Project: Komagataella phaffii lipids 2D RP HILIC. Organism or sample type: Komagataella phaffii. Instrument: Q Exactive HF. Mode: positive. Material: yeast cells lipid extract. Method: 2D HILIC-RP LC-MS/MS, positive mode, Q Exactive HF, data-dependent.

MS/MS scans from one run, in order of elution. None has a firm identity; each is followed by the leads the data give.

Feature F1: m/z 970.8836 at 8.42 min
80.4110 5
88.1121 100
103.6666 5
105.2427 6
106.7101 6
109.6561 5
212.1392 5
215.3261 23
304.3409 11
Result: Ion formula probably C62H116NO6+. Estimated probability 0.67.

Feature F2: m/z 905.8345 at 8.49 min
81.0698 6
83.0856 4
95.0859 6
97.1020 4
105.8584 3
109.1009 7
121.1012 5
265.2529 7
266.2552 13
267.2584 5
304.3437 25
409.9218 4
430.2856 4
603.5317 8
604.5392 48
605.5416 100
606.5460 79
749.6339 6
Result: Ion formula probably C57H110NO6+. What was isolated is the M+1 isotope of that ion.

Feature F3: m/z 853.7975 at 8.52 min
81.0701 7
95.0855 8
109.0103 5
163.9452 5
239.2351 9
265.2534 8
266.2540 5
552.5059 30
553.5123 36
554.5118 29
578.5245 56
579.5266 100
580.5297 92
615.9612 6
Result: Ion formula probably C52H105N2O6+. This ion alone may not settle the call.

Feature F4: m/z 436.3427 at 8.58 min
57.0701 5 C4H9+
71.0857 13 C5H11+
149.0235 100 C8H5O3+
167.0341 26 C8H7O4+
304.3547 3
Result: Ion C26H46NO4+, likely [M+NH4]+ of C26H42O4; structure open. Class: Benzene and substituted derivatives. Estimated probability 0.93.
Chance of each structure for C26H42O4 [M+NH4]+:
- Dinonyl phthalate, CCCCCCCCCOC(=O)c1ccccc1C(=O)OCCCCCCCCC 11%
- Octyl decyl phthalate, CCCCCCCCCCOC(=O)c1ccccc1C(=O)OCCCCCCCC 5%
- 1-O-heptyl 2-O-undecyl benzene-1,2-dicarboxylate, CCCCCCCCCCCOC(=O)c1ccccc1C(=O)OCCCCCCC 4%
- bis(2-ethylheptyl) benzene-1,2-dicarboxylate, CCCCCC(CC)COC(=O)c1ccccc1C(=O)OCC(CC)CCCCC 3%
- something else 77%

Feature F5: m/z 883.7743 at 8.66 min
74.0624 2
109.1012 2 C8H13+
159.1390 2 C9H19O2+
161.0673 2
440.2726 3
542.7643 2
577.5181 10
579.5350 4
599.5067 16
601.5199 5
605.5493 9
627.5298 12 C39H72NaO4+
883.7751 100 precursor
Result: Composition C55H104NaO6+; not identified further. Estimated probability 0.98.

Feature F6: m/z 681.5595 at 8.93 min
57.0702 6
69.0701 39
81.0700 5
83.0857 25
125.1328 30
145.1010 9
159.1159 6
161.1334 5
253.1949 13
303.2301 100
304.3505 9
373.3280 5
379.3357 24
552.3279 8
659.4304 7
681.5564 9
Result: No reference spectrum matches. Formula: undetermined. Small ions: 161.1334 C12H17+, 145.1010 C11H13+, 125.1328 C9H17+, 83.0857 C6H11+, 81.0700 C6H9+, 69.0701 C5H9+, 57.0702 C4H9+.

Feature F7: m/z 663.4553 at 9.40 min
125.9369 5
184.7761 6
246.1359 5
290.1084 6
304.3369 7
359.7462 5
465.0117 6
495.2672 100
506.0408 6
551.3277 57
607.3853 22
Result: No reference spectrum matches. Candidate ion formulas, none certain: C42H64O4P+ (48% of fragment height).

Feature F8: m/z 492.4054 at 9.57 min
87.9831 6
102.1277 100 C6H16N+
182.1584 5
187.1276 4
211.1588 56
269.0285 5
304.3409 18
453.3024 6
Result: Ion formula probably C30H54NO4+. Estimated probability 0.51.

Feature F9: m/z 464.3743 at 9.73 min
74.0965 100 C4H12N+
107.9665 6
123.9409 26
304.3301 7
304.3646 7
313.8186 5
Result: Ion formula probably C28H50NO4+. Estimated probability 0.74.

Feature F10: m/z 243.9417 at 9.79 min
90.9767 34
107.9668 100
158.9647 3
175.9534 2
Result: Likely inorganic or metal-containing ion. Estimated probability 0.80.

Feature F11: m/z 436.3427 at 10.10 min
57.0701 6 C4H9+
71.0857 18 C5H11+
123.9406 3
149.0234 100 C8H5O3+
167.0339 26 C8H7O4+
304.3382 4
Result: Ion C26H46NO4+, likely [M+NH4]+ of C26H42O4; structure open. Class: Benzene and substituted derivatives. Estimated probability 0.93.
Chance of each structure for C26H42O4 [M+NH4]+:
- Dinonyl phthalate, CCCCCCCCCOC(=O)c1ccccc1C(=O)OCCCCCCCCC 11%
- Octyl decyl phthalate, CCCCCCCCCCOC(=O)c1ccccc1C(=O)OCCCCCCCC 5%
- 1-O-heptyl 2-O-undecyl benzene-1,2-dicarboxylate, CCCCCCCCCCCOC(=O)c1ccccc1C(=O)OCCCCCCC 4%
- bis(2-ethylheptyl) benzene-1,2-dicarboxylate, CCCCCC(CC)COC(=O)c1ccccc1C(=O)OCC(CC)CCCCC 3%
- something else 77%

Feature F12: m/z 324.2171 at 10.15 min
56.9936 4
57.0852 4
149.0234 100 C8H5O3+
204.8759 5
205.0866 5
212.9368 6
212.9621 31
264.2691 7
282.2786 8
304.3312 6
Result: Ion formula probably C18H30NO4+. Class: Benzene and substituted derivatives. Estimated probability 0.84.

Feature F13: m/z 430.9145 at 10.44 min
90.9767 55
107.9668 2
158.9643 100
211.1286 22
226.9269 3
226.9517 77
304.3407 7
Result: Probably not a sample metabolite as such: salt cluster ion, C6H6O12Na7+. Estimated probability 0.84.

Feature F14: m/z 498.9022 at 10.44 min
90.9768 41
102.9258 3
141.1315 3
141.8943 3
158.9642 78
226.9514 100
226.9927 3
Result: Probably not a sample metabolite as such: salt cluster ion, C7H3O10F6Na6+. Estimated probability 0.96.

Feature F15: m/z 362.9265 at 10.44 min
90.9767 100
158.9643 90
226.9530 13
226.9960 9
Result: Probably not a sample metabolite as such: salt cluster ion, C5H5O10Na6+. Estimated probability 0.94.
